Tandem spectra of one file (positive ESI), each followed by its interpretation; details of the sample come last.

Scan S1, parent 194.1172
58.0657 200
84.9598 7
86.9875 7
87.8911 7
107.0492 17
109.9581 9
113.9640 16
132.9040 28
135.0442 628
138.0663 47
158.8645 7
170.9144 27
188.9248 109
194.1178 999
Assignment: Tentatively (4-carboxyphenyl)methyl-trimethylazanium, C[N+](C)(C)Cc1ccc(C(=O)O)cc1 or a related isomer (C11H16NO2, [M]+). Observed at 2 s.
Ranked candidates for C11H16NO2 [M]+: (4-carboxyphenyl)methyl-trimethylazanium, C[N+](C)(C)Cc1ccc(C(=O)O)cc1 (39%); (3-carboxyphenyl)methyl-trimethylazanium, C[N+](C)(C)Cc1cccc(C(=O)O)c1 (3%); something else (58%)
Peak assignments: 194.1178 precursor; 135.0442 C8H7O2+ loss of C3H9N; 58.0657 C3H8N+

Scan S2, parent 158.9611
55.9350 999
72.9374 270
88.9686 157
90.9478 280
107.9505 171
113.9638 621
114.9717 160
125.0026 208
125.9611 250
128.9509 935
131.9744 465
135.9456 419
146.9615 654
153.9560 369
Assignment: Reads as inorganic or metal-containing ion. Observed at 3 s.

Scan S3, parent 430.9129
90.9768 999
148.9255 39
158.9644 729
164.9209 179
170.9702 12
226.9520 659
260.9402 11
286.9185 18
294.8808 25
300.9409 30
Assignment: Reads as inorganic or metal-containing ion. Observed at 15 s.

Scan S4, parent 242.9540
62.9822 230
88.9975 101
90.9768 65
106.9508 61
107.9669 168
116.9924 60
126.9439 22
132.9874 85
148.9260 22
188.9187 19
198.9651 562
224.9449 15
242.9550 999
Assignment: Reads as inorganic or metal-containing ion. Observed at 15 s.

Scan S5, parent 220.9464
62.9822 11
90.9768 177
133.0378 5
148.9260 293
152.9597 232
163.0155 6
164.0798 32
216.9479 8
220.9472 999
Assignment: Reads as inorganic or metal-containing ion. Observed at 15 s.

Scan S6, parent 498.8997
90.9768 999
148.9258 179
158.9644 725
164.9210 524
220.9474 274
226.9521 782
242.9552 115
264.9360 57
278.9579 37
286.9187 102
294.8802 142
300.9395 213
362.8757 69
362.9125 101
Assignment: Reads as inorganic or metal-containing ion. Observed at 15 s.

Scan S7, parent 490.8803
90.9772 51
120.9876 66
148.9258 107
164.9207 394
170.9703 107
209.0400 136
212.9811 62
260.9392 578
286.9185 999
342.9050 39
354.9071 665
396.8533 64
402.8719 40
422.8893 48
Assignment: Reads as inorganic or metal-containing ion. Observed at 16 s.

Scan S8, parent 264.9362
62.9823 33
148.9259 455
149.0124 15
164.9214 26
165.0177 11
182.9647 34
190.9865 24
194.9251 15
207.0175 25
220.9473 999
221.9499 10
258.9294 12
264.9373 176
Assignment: Reads as inorganic or metal-containing ion. Observed at 17 s.

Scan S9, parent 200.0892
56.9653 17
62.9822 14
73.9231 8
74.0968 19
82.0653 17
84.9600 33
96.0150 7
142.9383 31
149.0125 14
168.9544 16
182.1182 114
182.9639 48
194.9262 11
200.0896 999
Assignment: Ion formula C7H15NNaO4+; adduct and structure open. Another ion of the same compound would help confirm this. Observed at 17 s.

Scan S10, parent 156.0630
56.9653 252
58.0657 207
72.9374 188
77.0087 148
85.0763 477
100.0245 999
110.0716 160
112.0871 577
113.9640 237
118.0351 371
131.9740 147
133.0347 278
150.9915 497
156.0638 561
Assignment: By mass alone: 58.0657 C3H8N+. Observed at 18 s.

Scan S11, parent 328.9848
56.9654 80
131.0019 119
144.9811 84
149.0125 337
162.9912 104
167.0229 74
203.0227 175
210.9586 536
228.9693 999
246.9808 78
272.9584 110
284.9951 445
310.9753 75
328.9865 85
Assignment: Reads as metal adduct ion. Observed at 19 s.

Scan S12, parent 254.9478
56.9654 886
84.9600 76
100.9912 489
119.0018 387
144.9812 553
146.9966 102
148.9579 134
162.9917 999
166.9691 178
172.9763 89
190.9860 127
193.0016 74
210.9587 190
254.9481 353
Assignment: Reads as calcium adduct ion (CaC4H7O8S+). Observed at 19 s.

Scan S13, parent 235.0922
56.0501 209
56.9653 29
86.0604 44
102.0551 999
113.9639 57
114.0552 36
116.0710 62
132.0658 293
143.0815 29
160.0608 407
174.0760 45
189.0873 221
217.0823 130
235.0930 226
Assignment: [M+H]+ of C8H14N2O6, probably Ethylenediaminetriacetic acid, O=C(O)CNCCN(CC(=O)O)CC(=O)O. Class: Carboxylic acids and derivatives. Observed at 19 s.
Ranked candidates for C8H14N2O6 [M+H]+: Ethylenediaminetriacetic acid, O=C(O)CNCCN(CC(=O)O)CC(=O)O (71%); something else (29%)
Peak assignments: 235.0930 precursor; 217.0823 C8H13N2O5+ loss of H2O; 189.0873 C7H13N2O4+ loss of CH2O2; 174.0760 C7H12NO4+ loss of CH3NO2; 160.0608 C6H10NO4+ (*CCN(CC(=O)O)CC(=O)O); 132.0658 C5H10NO3+; 116.0710 C5H10NO2+; 102.0551 C4H8NO2+ (*CCNCC(=O)O); 86.0604 C4H8NO+; 56.0501 C3H6N+

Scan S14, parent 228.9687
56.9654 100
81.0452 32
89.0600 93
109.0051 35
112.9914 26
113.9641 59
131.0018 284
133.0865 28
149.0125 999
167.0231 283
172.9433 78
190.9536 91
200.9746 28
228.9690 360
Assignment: Reads as metal adduct ion. Observed at 20 s.

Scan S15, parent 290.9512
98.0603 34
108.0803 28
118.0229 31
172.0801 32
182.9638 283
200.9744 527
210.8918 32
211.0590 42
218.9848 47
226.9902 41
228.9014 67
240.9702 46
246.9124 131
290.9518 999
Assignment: Reads as inorganic or metal-containing ion. Observed at 21 s.

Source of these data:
Acquired on: Q Exactive
Run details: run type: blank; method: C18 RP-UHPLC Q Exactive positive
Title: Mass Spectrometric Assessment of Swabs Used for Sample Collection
Keywords: Swab, metabolomics, GNPS, feces
